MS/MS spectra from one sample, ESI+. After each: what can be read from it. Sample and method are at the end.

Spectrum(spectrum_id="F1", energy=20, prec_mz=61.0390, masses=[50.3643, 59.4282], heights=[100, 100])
Composition CH5N2O+; not identified further. A better scan would help confirm this. Retention 1628 s.

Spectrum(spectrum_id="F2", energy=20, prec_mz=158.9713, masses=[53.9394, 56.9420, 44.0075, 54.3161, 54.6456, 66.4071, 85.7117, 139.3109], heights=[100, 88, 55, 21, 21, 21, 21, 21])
Likely inorganic or metal-containing ion. A better scan would help confirm this. (p = 0.76). Retention 1629 s.

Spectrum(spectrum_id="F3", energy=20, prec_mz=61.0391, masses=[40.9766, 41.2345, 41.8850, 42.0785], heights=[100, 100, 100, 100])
Composition CH5N2O+; not identified further. A better scan would help confirm this. Much of the strong signal is not assigned to this ion. Retention 1630 s.

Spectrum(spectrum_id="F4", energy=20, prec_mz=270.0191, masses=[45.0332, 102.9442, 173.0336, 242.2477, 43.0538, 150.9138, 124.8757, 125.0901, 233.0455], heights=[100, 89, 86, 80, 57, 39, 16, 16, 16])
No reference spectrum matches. No confident formula. Small ions: 45.0332 C2H5O+, 43.0538 C3H7+. Retention 1631 s.

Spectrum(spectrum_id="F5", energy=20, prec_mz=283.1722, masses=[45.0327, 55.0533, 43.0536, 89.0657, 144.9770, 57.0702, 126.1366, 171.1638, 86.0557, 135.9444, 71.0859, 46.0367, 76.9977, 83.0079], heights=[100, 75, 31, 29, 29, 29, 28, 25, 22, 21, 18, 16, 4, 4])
[M+H]+ of C12H26O7; best candidate, uncertain: Hexaethylene glycol, OCCOCCOCCOCCOCCOCCO. The call may need more than this one scan. (p = 0.54). Retention 1631 s.
Peaks:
  71.0859 = C5H11+
  57.0702 = C4H9+
  55.0533 = C4H7+
  45.0327 = C2H5O+
  43.0536 = C3H7+
Structure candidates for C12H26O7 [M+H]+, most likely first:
  Hexaethylene glycol, OCCOCCOCCOCCOCCOCCO: 54%
  not listed: 46%

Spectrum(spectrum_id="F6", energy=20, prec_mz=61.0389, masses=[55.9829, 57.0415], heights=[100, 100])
Composition CH5N2O+; not identified further. A better scan would help confirm this. Much of the strong signal is not assigned to this ion. Retention 1632 s.

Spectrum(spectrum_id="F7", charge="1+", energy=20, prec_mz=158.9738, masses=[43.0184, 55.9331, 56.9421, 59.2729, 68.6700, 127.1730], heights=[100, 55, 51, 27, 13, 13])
Likely inorganic or metal-containing ion. A better scan would help confirm this. (p = 0.74). Retention 1632 s.

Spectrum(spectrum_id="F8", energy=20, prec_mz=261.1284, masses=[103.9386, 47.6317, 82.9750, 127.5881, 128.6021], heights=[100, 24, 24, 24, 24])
Composition C10H22NaO6+; not identified further. Another ion of the same compound would help confirm this. Much of the strong signal is not assigned to this ion. Retention 1633 s.

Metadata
Species: Homo sapiens
Mass spectrometer: Bruker TIMS tof MS
Preparation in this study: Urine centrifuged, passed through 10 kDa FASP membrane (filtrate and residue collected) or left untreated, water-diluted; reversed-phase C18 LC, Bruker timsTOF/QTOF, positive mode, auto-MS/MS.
Extract: FASP residue (concentrate)
Material: urine
This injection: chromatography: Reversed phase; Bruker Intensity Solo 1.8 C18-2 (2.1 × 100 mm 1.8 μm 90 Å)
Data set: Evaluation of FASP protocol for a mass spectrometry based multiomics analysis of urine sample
